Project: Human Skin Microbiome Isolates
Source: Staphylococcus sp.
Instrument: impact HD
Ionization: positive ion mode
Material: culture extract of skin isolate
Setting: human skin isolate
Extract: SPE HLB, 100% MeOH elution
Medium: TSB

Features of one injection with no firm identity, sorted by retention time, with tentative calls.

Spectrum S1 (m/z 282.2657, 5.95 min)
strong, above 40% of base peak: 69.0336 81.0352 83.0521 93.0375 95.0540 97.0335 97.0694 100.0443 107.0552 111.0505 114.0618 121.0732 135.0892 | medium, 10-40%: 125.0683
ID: Small ions: 69.0336 C4H5O+.

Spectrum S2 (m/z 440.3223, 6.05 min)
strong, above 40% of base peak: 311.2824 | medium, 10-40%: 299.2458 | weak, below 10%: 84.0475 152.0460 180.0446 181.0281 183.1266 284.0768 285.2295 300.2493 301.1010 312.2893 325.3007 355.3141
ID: Tentative formulas, best first: C21H46NO8+ 0.10.

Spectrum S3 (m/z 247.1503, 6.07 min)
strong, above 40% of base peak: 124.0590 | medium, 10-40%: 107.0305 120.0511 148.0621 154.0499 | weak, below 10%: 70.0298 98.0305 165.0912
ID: Not annotated.

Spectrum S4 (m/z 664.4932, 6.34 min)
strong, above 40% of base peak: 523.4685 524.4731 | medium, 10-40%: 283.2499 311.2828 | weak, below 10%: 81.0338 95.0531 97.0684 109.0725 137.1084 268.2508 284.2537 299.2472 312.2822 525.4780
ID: The ion is C35H71NO8P+.

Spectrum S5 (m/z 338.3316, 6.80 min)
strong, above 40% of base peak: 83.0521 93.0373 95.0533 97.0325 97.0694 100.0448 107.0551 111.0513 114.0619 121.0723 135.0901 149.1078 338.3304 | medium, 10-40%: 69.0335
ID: Small ions: 69.0335 C4H5O+.

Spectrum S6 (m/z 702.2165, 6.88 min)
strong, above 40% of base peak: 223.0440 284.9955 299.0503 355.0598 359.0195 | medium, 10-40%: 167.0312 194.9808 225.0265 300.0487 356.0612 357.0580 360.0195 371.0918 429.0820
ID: Tentative formulas, best first: C35H40BrF3N3O4+ 0.84; C33H40N3O10S2+ 0.14. Top candidate: [M+H]+ of C35H39BrF3N3O4. Under C35H40BrF3N3O4+: main product ions: 300.0487 C13H9F3NO4+, 223.0440 C7H16BrN2O+.

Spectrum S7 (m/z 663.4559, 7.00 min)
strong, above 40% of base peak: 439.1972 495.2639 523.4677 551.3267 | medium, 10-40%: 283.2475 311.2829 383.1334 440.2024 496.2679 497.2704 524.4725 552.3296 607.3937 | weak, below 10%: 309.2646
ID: The ion is C42H64O4P+. This scan alone may not settle the call. Some main peaks are unassigned, so the spectrum may be mixed.

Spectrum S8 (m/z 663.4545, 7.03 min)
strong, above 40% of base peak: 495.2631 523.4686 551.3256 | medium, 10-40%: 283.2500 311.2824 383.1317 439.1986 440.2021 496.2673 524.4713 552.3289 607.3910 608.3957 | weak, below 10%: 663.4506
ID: [M+H]+ of C42H63O4P; best candidate, uncertain: Tris(2,4-di-tert-butylphenyl)phosphate, CC(C)(C)c1ccc(OP(=O)(Oc2ccc(C(C)(C)C)cc2C(C)(C)C)Oc2ccc(C(C)(C)C)cc2C(C)(C)C)c(C(C)(C)C)c1. Some main peaks are unassigned, so the spectrum may be mixed.
